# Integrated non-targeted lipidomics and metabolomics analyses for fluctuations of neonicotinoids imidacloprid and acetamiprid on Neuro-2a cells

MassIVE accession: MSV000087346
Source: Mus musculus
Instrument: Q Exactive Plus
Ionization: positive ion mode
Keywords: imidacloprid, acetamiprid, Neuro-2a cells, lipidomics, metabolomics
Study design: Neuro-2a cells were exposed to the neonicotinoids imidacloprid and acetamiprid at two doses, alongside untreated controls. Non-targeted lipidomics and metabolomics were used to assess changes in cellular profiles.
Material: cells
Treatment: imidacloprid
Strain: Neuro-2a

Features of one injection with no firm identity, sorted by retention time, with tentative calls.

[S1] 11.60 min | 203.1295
95.061:12[C5H7N2+] 120.056:17[C6H6N3+ (C5H9N lost)] 122.072:18[C6H8N3+ (C5H7N lost)] 134.071:20[C7H8N3+ (C4H7N lost)] 135.067:14[C6H7N4+ (C5H8 lost)] 136.087:19[C7H10N3+ (C4H5N lost)] 160.087:15[C9H10N3+ (C2H5N lost)] 161.082:100[C8H9N4+ (C3H6 lost)] 162.078:15 162.090:26 162.103:21[C9H12N3+ (C2H3N lost)] 163.098:32[C8H11N4+ (C3H4 lost)] 164.106:14[C8H12N4+•] 175.098:28[C9H11N4+ (C2H4 lost)] 177.113:13 179.093:14 187.098:18[C10H11N4+ (CH4 lost)] 203.129:55[precursor]
Call: Best ion formula, uncertain: C11H15N4+. This spectrum alone may not be enough to confirm it. Confidence 0.81.

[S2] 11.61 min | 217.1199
80.948:83 90.977:29 110.072:30[C5H8N3+] 122.071:22[C6H8N3+ (C4H5N3 lost)] 134.071:44[C7H8N3+ (C3H5N3 lost)] 135.067:24[C6H7N4+ (C4H6N2 lost)] 136.087:36[C7H10N3+ (C3H3N3 lost)] 148.087:27[C8H10N3+ (C2H3N3 lost)] 149.082:31[C7H9N4+ (C3H4N2 lost)] 174.102:23 175.098:100[C9H11N4+ (CH2N2 lost)] 176.093:42[C8H10N5+ (C2H3N lost)] 176.105:23[C9H12N4+•] 177.101:29[C8H11N5+•] 177.114:28 189.113:29 201.114:24 217.121:81[precursor]
Call: Best ion formula, uncertain: C10H13N6+. This scan alone may not settle the call. Confidence 0.83.

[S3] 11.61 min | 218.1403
80.949:42 90.977:21 109.076:19[C6H9N2+] 110.072:34[C5H8N3+] 133.076:18[C8H9N2+ (C3H7N3 lost)] 134.071:22[C7H8N3+ (C4H8N2 lost)] 135.067:21[C6H7N4+ (C5H9N lost)] 136.087:37[C7H10N3+ (C4H6N2 lost)] 137.082:22[C6H9N4+ (C5H7N lost)] 149.082:23[C7H9N4+ (C4H7N lost)] 158.071:20[C9H8N3+ (C2H8N2 lost)] 175.098:70[C9H11N4+ (C2H5N lost)] 176.093:33 176.117:20 177.101:20 177.114:37 201.114:24[C11H13N4+ (NH3 lost)] 218.140:100[precursor]
Call: Best ion formula, uncertain: C11H16N5+. Confidence 0.56.

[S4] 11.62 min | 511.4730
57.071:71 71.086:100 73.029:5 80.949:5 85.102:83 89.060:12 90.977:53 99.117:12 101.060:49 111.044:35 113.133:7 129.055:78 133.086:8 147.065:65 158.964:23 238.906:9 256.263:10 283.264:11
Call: Ranked ion formulas (unconfirmed): C32H63O4+, score 0.86. The first would be C32H62O4 as [M+H]+. If C32H63O4+: fragments: 283.264 C18H35O2+, 147.065 C6H11O4+, 129.055 C6H9O3+, 113.133 C8H17+, 111.044 C6H7O2+, 101.060 C5H9O2+, 99.117 C7H15+, 85.102 C6H13+, 73.029 C3H5O2+, 71.086 C5H11+, 57.071 C4H9+. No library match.

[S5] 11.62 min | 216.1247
80.949:48 90.977:16 133.076:14[C8H9N2+ (C3H5N3 lost)] 134.071:26[C7H8N3+ (C4H6N2 lost)] 135.067:15[C6H7N4+ (C5H7N lost)] 148.087:17[C8H10N3+ (C3H4N2 lost)] 149.082:19[C7H9N4+ (C4H5N lost)] 158.071:15[C9H8N3+ (C2H6N2 lost)] 173.082:20[C9H9N4+ (C2H5N lost)] 174.078:19[C8H8N5+ (C3H6 lost)] 174.102:17 175.098:63[C9H11N4+ (C2H3N lost)] 176.093:21[C8H10N5+ (C3H4 lost)] 176.106:17[C9H12N4+•] 177.101:19 188.093:15[C9H10N5+ (C2H4 lost)] 189.113:19[C10H13N4+ (HCN lost)] 216.125:100[precursor]
Call: Best ion formula, uncertain: C11H14N5+. This scan alone may not settle the call. Confidence 0.80.

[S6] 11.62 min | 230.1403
110.072:17[C5H8N3+] 122.072:17[C6H8N3+] 136.087:13[C7H10N3+ (C5H6N2 lost)] 146.071:12[C8H8N3+ (C4H8N2 lost)] 147.066:17[C7H7N4+ (C5H9N lost)] 148.087:28[C8H10N3+ (C4H6N2 lost)] 149.082:25[C7H9N4+ (C5H7N lost)] 161.082:17[C8H9N4+ (C4H7N lost)] 163.098:17[C8H11N4+ (C4H5N lost)] 187.098:26[C10H11N4+ (C2H5N lost)] 188.093:37[C9H10N5+ (C3H6 lost)] 189.115:30[C10H13N4+ (C2H3N lost)] 190.108:19[C9H12N5+ (C3H4 lost)] 191.117:15[C9H13N5+•] 202.109:20[C10H12N5+ (C2H4 lost)] 213.113:13[C12H13N4+ (NH3 lost)] 214.110:17[C11H12N5+ (CH4 lost)] 230.140:100[precursor]
Call: Best ion formula, uncertain: C12H16N5+. This scan alone may not settle the call. Confidence 0.76.

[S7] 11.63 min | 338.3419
57.071:38[C4H9+] 69.071:51[C5H9+] 71.086:40[C5H11+] 81.071:42[C6H9+] 83.086:88[C6H11+] 95.086:56[C7H11+] 97.102:100[C7H13+] 100.076:29[C5H10NO+] 109.102:47[C8H13+] 111.081:29[C7H11O+] 111.117:55[C8H15+] 114.092:40[C6H12NO+] 121.102:44[C9H13+] 128.107:28[C7H14NO+] 135.117:52[C10H15+] 149.133:38[C11H17+] 303.305:30[C22H39+ (H2O + NH3 lost)] 338.342:31[precursor]
Call: Ion C22H44NO+, likely [M+H]+ of C22H43NO; structure open. Likely class: Fatty Acyls. Confidence 0.87.

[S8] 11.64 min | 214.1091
132.056:11[C7H6N3+ (C4H6N2 lost)] 134.071:8[C7H8N3+ (C4H4N2 lost)] 139.967:8 146.071:17[C8H8N3+ (C3H4N2 lost)] 147.066:14[C7H7N4+ (C4H5N lost)] 148.087:8[C8H10N3+ (C3H2N2 lost)] 161.082:8[C8H9N4+ (C3H3N lost)] 172.087:20[C10H10N3+ (CH2N2 lost)] 173.082:44[C9H9N4+ (C2H3N lost)] 174.077:22[C8H8N5+ (C3H4 lost)] 174.090:16[C9H10N4+•] 174.103:9[C10H12N3+ (CN2 lost)] 175.085:12[C8H9N5+•] 187.098:24[C10H11N4+ (HCN lost)] 188.093:21[C9H10N5+ (C2H2 lost)] 192.019:12 197.082:8[C11H9N4+ (NH3 lost)] 214.109:100[precursor]
Call: Best ion formula, uncertain: C11H12N5+. This scan alone may not settle the call. Confidence 0.82.

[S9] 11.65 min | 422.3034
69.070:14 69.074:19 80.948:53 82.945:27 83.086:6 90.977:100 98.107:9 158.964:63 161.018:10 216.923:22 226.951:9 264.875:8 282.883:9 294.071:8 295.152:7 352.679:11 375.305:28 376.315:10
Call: Small ions: 83.086 C6H11+, 69.070 C5H9+. No confident formula. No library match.

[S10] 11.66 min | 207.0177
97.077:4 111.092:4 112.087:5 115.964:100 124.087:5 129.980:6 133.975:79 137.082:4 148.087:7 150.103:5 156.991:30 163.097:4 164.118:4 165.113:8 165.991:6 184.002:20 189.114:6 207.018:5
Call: No confident formula. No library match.

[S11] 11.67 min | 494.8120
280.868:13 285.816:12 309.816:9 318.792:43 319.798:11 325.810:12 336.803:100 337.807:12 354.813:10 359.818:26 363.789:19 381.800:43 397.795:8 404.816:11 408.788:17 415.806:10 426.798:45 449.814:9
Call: Likely inorganic or metal-containing ion. Confidence 0.80.

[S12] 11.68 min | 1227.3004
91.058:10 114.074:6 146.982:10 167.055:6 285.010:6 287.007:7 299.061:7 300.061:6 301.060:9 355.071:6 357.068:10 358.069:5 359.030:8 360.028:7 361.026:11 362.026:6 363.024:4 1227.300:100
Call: No confident formula. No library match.

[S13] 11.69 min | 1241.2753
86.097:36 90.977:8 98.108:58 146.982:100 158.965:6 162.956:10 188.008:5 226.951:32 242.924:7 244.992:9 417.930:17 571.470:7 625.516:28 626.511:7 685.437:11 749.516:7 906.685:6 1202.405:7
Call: Small ions: 86.097 C5H12N+. No confident formula. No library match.

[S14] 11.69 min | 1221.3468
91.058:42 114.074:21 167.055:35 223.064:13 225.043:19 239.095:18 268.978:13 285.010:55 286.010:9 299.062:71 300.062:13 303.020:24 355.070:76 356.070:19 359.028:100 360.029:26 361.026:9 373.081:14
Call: Likely siloxane background ion. Confidence 0.95.

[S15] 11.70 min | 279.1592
57.071:10[C4H9+] 90.977:12 97.077:5 109.076:4 110.072:5 111.092:5 112.087:5 124.087:4 138.103:3 149.023:100[C8H5O3+] 150.027:8 197.081:3 238.110:7 239.104:3 240.113:4 252.125:3 253.120:5 279.159:5[precursor]
Call: [M+H]+ of C16H22O4; a weak lead is Diisobutyl phthalate, CC(C)COC(=O)c1ccccc1C(=O)OCC(C)C or something close to it. Likely class: Benzene and substituted derivatives. Confidence 0.56.
Structure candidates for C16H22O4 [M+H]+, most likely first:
Octyl hydrogen phthalate, CCCCCCCCOC(=O)c1ccccc1C(=O)O, p=0.07
Dibutyl phthalate, CCCCOC(=O)c1ccccc1C(=O)OCCCC, p=0.06
Diisobutyl phthalate, CC(C)COC(=O)c1ccccc1C(=O)OCC(C)C, p=0.04
none of these, p=0.83

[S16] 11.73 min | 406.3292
360.324:100[C22H43NNaO+ (CH2O2 lost)] 361.327:19 406.330:24[precursor]
Call: Best ion formula, uncertain: C23H45NNaO3+. Confidence 0.52.
Structure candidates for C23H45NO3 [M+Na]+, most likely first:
Serinolamide A, CCCCCCCCCCCCCC=CCCC(=O)N(C)C(CO)COC, p=0.26
none of these, p=0.74

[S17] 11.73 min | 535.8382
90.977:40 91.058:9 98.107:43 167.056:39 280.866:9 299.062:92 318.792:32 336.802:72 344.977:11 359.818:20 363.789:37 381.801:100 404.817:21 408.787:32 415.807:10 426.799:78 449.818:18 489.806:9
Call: Likely inorganic or metal-containing ion. Confidence 0.80.

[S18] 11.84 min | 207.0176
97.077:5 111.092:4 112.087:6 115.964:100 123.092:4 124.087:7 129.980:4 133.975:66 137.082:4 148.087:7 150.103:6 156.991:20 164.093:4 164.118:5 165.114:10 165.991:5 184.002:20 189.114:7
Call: No confident formula. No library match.

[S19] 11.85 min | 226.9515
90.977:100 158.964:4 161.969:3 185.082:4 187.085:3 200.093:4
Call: Likely salt cluster ion: C3H3O6Na4+. Confidence 0.97.

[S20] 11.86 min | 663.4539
55.030:6 57.071:3 383.141:7[C22H24O4P+] 439.204:40[C26H32O4P+] 440.207:7 495.266:100[C30H40O4P+] 496.270:23 551.329:14[C34H48O4P+] 552.334:4
Call: [M+H]+ of C42H63O4P, probably Tris(2,4-di-tert-butylphenyl)phosphate, CC(C)(C)c1ccc(OP(=O)(Oc2ccc(C(C)(C)C)cc2C(C)(C)C)Oc2ccc(C(C)(C)C)cc2C(C)(C)C)c(C(C)(C)C)c1. Likely class: Organic phosphoric acids and derivatives. Confidence 0.82.
Structure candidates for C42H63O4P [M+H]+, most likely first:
Tris(2,4-di-tert-butylphenyl)phosphate, CC(C)(C)c1ccc(OP(=O)(Oc2ccc(C(C)(C)C)cc2C(C)(C)C)Oc2ccc(C(C)(C)C)cc2C(C)(C)C)c(C(C)(C)C)c1, p=0.82
none of these, p=0.18

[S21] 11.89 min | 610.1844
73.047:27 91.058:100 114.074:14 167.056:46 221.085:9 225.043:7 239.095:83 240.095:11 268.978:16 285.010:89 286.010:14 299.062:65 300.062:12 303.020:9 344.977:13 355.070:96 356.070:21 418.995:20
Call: Likely siloxane background ion. Confidence 0.95.

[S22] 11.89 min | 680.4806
55.030:3 69.015:8 90.977:11 158.964:3 184.073:5 439.204:16[C26H32O4P+] 440.208:3 495.266:100[C30H40O4P+] 496.270:23 511.258:6 551.330:42[C34H48O4P+] 552.334:14 607.391:7[C38H56O4P+ (C4H11N lost)]
Call: [M+NH4]+ of C42H63O4P; a weak lead is Tris(2,4-di-tert-butylphenyl)phosphate, CC(C)(C)c1ccc(OP(=O)(Oc2ccc(C(C)(C)C)cc2C(C)(C)C)Oc2ccc(C(C)(C)C)cc2C(C)(C)C)c(C(C)(C)C)c1 or something close to it. Confidence 0.65.
Structure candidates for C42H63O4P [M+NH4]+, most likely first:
Tris(2,4-di-tert-butylphenyl)phosphate, CC(C)(C)c1ccc(OP(=O)(Oc2ccc(C(C)(C)C)cc2C(C)(C)C)Oc2ccc(C(C)(C)C)cc2C(C)(C)C)c(C(C)(C)C)c1, p=0.43
tris(3,5-ditert-butylphenyl) phosphate, CC(C)(C)c1cc(OP(=O)(Oc2cc(C(C)(C)C)cc(C(C)(C)C)c2)Oc2cc(C(C)(C)C)cc(C(C)(C)C)c2)cc(C(C)(C)C)c1, p=0.05
none of these, p=0.52

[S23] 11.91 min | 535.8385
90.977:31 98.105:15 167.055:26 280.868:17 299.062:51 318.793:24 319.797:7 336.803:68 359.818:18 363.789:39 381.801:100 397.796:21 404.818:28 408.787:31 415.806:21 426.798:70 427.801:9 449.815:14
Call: Likely inorganic or metal-containing ion. Confidence 0.80.

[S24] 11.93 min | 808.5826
81.071:3 83.086:4 86.097:27[C5H12N+] 95.086:5[C7H11+] 97.102:4 109.101:3 135.117:3 146.982:100[C2H5NaO4P+] 184.073:4 188.008:5[C4H8NNaO4P+] 265.253:4 467.254:3 603.535:12 604.539:4 625.516:14 626.520:5
Call: Ion C44H84NNaO8P+, likely [M+Na]+ of C44H84NO8P; structure open. Likely class: Glycerophospholipids. Confidence 0.82.

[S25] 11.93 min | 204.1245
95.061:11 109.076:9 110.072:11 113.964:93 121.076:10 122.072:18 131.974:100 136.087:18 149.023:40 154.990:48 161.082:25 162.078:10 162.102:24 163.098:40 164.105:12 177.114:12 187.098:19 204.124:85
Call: Best ion formula, uncertain: C10H14N5+. This spectrum alone may not be enough to confirm it.
